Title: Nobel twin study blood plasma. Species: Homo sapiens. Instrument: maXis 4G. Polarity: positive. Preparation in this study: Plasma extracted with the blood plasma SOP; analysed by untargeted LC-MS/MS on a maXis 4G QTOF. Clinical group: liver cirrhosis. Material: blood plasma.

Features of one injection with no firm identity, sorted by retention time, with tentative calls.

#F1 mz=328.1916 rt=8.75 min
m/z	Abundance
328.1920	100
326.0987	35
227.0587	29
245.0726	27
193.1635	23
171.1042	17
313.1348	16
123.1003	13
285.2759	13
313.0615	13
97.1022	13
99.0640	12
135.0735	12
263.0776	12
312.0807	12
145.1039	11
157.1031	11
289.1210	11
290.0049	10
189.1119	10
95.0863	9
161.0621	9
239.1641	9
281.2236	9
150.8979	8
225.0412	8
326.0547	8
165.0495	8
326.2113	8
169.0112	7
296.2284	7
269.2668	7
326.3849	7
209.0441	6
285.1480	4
Best ion formula, uncertain: C20H26NO3+. Much of the strong signal is not assigned to this ion.

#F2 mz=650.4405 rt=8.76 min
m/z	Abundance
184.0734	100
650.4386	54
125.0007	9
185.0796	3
A weak lead: PC 25:1;O, C33H64NO9P, [M+H]+.
Assigned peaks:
  m/z 650.4386 C33H65NO9P+ precursor
  m/z 184.0734 C5H15NO4P+
  m/z 125.0007 C2H6O4P+

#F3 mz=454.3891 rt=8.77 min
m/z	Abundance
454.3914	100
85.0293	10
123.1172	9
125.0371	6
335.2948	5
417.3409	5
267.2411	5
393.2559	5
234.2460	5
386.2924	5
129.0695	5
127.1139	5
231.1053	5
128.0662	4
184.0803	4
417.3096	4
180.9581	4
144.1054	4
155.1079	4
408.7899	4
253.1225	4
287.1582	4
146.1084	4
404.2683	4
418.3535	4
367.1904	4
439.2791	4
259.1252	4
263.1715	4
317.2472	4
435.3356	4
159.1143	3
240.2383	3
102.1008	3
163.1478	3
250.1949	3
Best ion formula, uncertain: C27H52NO4+. This scan alone may not settle the call.

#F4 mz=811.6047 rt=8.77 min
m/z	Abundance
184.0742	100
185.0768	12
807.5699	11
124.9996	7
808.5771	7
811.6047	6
[M+H]+ of PC 38:4, C46H84NO8P. The selected precursor is its M+1 isotope peak.

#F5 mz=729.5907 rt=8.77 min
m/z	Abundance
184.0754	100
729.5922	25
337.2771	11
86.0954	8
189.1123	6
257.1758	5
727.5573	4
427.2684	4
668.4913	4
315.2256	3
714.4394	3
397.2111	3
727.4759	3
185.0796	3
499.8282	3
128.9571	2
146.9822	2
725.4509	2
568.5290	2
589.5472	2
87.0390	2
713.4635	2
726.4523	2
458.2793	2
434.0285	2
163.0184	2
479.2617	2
Likely formula C41H81N2O6P ([M+H]+, ion C41H82N2O6P+). Class: Sphingolipids.
Assigned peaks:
  m/z 729.5922 C41H82N2O6P+ precursor
  m/z 184.0754 C12H10NO+

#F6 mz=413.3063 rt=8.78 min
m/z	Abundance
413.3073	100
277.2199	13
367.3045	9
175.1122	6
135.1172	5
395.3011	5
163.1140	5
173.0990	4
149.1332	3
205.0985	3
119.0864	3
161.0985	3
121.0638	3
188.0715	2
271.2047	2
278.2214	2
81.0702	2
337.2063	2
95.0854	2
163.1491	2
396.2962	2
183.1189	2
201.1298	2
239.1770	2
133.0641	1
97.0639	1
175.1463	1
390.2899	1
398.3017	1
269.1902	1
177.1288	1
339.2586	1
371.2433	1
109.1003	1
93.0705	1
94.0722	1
Composition C27H41O3+; not identified further.

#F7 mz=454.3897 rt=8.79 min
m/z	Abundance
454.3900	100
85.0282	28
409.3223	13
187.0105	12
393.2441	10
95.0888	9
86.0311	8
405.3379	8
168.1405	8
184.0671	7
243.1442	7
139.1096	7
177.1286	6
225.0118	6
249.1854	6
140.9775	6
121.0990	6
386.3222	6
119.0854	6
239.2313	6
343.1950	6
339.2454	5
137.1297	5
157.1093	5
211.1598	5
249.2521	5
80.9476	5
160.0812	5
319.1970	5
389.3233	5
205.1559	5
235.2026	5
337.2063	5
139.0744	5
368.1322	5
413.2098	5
Best ion formula, uncertain: C27H52NO4+.

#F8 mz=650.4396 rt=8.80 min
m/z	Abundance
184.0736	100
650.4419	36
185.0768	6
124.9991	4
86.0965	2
A weak lead: PC 25:1;O, C33H64NO9P, [M+H]+.
Assigned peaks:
  m/z 650.4419 C33H65NO9P+ precursor
  m/z 184.0736 C5H15NO4P+
